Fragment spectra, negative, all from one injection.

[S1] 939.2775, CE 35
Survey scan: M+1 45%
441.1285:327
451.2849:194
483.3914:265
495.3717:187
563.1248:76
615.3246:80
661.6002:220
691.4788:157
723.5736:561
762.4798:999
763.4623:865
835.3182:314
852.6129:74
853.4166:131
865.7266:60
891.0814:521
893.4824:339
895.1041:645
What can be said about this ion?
Ion formula probably C42H51O24-. A better scan would help confirm this. Some main peaks are unassigned, so the spectrum may be mixed. Elutes at 2696 s.

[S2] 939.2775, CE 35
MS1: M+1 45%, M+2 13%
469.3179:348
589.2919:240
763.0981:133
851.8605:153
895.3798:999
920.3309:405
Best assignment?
Ion formula probably C42H51O24-. A better scan would help confirm this. Some main peaks are unassigned, so the spectrum may be mixed. Elutes at 2697 s.

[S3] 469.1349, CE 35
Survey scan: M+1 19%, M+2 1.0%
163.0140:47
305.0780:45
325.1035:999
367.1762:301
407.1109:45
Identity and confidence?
Ion formula C21H25O12-; adduct and structure open. A better scan would help confirm this. Some main peaks are unassigned, so the spectrum may be mixed. Elutes at 2697 s.

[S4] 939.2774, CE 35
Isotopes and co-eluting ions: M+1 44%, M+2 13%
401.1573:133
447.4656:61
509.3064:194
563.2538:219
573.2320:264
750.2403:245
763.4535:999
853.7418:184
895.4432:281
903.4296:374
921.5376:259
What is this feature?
Ion formula probably C42H51O24-. A better scan would help confirm this. Some main peaks are unassigned, so the spectrum may be mixed. Elutes at 2699 s.

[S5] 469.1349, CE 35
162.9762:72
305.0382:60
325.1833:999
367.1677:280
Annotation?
Ion formula C21H25O12-; adduct and structure open. A better scan would help confirm this. Some main peaks are unassigned, so the spectrum may be mixed. Elutes at 2700 s.

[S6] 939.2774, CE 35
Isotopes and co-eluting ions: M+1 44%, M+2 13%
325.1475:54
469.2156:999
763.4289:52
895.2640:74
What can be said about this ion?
Ion formula probably C42H51O24-. A better scan would help confirm this. Elutes at 2700 s.
Assigned peaks: 469.2156 C34H29O2-

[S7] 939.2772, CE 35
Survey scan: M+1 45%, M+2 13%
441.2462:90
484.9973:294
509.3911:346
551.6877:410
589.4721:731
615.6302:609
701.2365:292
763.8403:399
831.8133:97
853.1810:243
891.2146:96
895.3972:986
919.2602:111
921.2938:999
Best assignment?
Ion formula probably C42H51O24-. A better scan would help confirm this. Some main peaks are unassigned, so the spectrum may be mixed. Elutes at 2701 s.

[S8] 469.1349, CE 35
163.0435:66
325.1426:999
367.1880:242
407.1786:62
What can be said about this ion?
Ion formula C21H25O12-; adduct and structure open. A better scan would help confirm this. Elutes at 2702 s.

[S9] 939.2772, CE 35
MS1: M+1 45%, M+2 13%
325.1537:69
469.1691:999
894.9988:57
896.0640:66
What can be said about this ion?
Ion formula probably C42H51O24-. A better scan would help confirm this. Elutes at 2702 s.

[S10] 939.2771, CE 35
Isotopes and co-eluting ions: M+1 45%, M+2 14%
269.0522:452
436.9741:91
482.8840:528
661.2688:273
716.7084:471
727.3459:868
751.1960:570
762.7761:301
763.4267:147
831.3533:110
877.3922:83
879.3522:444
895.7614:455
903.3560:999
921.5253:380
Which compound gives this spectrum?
Ion formula probably C42H51O24-. Some main peaks are unassigned, so the spectrum may be mixed. Elutes at 2703 s.

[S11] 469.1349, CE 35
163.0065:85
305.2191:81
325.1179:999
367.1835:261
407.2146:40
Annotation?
Ion formula C21H25O12-; adduct and structure open. A better scan would help confirm this. Some main peaks are unassigned, so the spectrum may be mixed. Elutes at 2704 s.

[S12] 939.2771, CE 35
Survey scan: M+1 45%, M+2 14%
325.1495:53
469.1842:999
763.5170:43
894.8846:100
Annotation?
Ion formula probably C42H51O24-. A better scan would help confirm this. Elutes at 2704 s.

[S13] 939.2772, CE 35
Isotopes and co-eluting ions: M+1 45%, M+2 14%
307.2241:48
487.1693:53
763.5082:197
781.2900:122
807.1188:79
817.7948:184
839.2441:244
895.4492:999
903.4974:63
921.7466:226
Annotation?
Ion formula probably C42H51O24-. A better scan would help confirm this. Some main peaks are unassigned, so the spectrum may be mixed. Elutes at 2705 s.

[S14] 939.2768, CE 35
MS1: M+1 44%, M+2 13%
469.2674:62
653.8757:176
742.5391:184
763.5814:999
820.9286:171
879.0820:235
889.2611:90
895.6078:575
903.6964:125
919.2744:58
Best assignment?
Ion formula probably C42H51O24-. A better scan would help confirm this. Some main peaks are unassigned, so the spectrum may be mixed. Elutes at 2707 s.

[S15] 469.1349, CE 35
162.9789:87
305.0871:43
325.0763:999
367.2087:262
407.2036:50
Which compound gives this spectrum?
Likely formula C21H26O12 ([M-H]-, ion C21H25O12-). A better scan would help confirm this. Elutes at 2708 s.
Assigned peaks: 325.0763 C11H17O11-; 305.0871 C12H17O9-

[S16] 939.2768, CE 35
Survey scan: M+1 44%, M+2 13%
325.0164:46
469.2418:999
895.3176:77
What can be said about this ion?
Ion formula probably C42H51O24-. A better scan would help confirm this. Elutes at 2708 s.

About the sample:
Listed for the study as a whole: Petroselinum crispum, blank sample
Mass spectrometer: LTQ-FT (Thermo Fisher Scientific)
This injection: organism: Petroselinum crispum; cultivar: Paramount; tissue: shoot; treatment: cultivation shelf grown
Data set: LC-MS analysis of parsley
Repository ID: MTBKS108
